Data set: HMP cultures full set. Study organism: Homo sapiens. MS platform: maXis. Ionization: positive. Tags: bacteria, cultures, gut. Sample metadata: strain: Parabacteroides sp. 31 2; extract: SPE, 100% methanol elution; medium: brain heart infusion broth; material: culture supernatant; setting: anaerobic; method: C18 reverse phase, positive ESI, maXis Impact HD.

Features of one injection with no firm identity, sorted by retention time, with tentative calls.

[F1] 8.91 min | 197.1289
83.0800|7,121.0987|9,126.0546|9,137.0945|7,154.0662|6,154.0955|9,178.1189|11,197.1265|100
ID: Best ion formula, uncertain: C10H17N2O2+. A better scan would help confirm this.

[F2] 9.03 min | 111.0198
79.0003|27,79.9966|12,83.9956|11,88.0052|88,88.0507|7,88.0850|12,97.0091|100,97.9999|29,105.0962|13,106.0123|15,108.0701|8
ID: Best ion formula, uncertain: C2H8O3P+. A better scan would help confirm this. Some main peaks are unassigned, so the spectrum may be mixed.

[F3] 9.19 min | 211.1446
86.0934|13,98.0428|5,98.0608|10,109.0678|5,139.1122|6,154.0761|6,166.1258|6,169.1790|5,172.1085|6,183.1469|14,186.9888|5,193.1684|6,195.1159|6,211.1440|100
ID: Peaks explained: 139.1122 C9H15O+, 98.0608 C5H8NO+. Best ion formula, uncertain: C11H19N2O2+.

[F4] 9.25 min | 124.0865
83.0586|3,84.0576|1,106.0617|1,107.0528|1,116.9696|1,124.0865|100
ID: The ion is C6H10N3+. A better scan would help confirm this.

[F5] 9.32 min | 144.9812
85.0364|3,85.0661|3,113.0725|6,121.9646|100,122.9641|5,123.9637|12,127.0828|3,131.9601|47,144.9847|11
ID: Reads as inorganic or metal-containing ion.

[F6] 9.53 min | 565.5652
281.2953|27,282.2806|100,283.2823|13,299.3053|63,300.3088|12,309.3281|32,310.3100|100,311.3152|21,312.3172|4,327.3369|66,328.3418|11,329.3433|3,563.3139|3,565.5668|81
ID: The ion is C36H73N2O2+.

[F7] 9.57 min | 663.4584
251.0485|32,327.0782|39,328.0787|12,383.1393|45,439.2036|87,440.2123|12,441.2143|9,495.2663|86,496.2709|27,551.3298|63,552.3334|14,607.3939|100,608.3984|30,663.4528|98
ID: Mass differences fit C4H8 to 607.3939. [M+H]+ of C42H63O4P, probably Tris(2,4-di-tert-butylphenyl)phosphate, CC(C)(C)c1ccc(OP(=O)(Oc2ccc(C(C)(C)C)cc2C(C)(C)C)Oc2ccc(C(C)(C)C)cc2C(C)(C)C)c(C(C)(C)C)c1. Likely class: Organic phosphoric acids and derivatives.
Ranked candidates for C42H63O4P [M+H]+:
- Tris(2,4-di-tert-butylphenyl)phosphate, CC(C)(C)c1ccc(OP(=O)(Oc2ccc(C(C)(C)C)cc2C(C)(C)C)Oc2ccc(C(C)(C)C)cc2C(C)(C)C)c(C(C)(C)C)c1 79%
- none of these 21%

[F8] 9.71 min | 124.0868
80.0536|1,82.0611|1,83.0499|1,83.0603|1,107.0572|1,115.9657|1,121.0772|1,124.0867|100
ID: The ion is C6H10N3+.

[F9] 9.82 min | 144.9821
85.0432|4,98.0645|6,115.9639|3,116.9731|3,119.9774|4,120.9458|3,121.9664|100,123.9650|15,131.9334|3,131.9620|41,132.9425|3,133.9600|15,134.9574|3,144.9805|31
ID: Reads as inorganic or metal-containing ion.

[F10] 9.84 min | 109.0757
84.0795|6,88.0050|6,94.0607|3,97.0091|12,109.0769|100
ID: Best ion formula, uncertain: C6H9N2+.

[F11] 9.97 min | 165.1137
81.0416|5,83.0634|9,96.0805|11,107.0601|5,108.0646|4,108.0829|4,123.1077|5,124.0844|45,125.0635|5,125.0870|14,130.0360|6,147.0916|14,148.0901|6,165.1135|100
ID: The ion is C8H13N4+. A better scan would help confirm this.

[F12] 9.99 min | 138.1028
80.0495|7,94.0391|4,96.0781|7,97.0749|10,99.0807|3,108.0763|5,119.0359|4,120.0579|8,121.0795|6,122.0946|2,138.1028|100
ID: The ion is C7H12N3+.

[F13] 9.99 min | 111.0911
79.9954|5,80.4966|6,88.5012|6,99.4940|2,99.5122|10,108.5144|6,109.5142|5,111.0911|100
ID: The ion is C6H11N2+. A better scan would help confirm this.

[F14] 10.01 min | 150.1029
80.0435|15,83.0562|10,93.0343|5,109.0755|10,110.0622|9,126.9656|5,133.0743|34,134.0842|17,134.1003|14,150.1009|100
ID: C8H12N3+; most likely C8H11N3 as [M+H]+. No structure assigned.
Ranked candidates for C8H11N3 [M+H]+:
- Cyprodinil-TP CGA 249287, Cc1cc(C2CC2)nc(N)n1 20%
- 5-(1-aminoethenyl)benzene-1,3-diamine, C=C(N)c1cc(N)cc(N)c1 7%
- 2-methyl-3aH-pyrazolo[1,5-a]pyridin-1-amine, CC1=CC2C=CC=CN2N1N 5%
- none of these 68%

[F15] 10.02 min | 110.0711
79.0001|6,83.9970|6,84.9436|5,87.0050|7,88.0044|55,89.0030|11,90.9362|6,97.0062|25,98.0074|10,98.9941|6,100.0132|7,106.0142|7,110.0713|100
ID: The ion is C5H8N3+. A better scan would help confirm this.
